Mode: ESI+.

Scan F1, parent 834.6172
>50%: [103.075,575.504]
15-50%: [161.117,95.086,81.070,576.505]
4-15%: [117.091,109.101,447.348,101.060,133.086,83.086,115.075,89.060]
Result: By mass alone: 161.117 C8H17O3+, 133.086 C6H13O3+, 117.091 C6H13O2+, 115.075 C6H11O2+, 109.101 C8H13+, 103.075 C5H11O2+, 101.060 C5H9O2+, 95.086 C7H11+, 89.060 C4H9O2+, 83.086 C6H11+, 81.070 C6H9+. Retention time: 304 s.

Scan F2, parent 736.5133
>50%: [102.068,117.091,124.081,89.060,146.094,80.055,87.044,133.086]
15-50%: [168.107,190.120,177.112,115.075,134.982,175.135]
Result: By mass alone: 133.086 C6H13O3+, 117.091 C6H13O2+, 115.075 C6H11O2+, 89.060 C4H9O2+, 87.044 C4H7O2+. Commonly read as 133.086 (polyethylene glycol unit), 89.060 (polyethylene glycol unit), though other structures fit. Retention time: 403 s.

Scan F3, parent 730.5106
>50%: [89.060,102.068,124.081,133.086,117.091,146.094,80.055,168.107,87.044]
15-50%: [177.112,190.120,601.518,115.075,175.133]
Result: By mass alone: 133.086 C6H13O3+, 117.091 C6H13O2+, 115.075 C6H11O2+, 89.060 C4H9O2+, 87.044 C4H7O2+. Commonly read as 133.086 (polyethylene glycol unit), 89.060 (polyethylene glycol unit), though other structures fit. Retention time: 391 s.

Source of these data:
Species: Zea mays
Instrument: Q-Exactive
Preparation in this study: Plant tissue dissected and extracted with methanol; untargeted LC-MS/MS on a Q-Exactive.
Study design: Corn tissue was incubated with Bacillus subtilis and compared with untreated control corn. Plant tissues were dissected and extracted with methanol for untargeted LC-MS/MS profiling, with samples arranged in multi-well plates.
Material: corn plant tissue
Treatment: untreated control
Extract: methanol
Title: Corn-Bacillus Interaction V
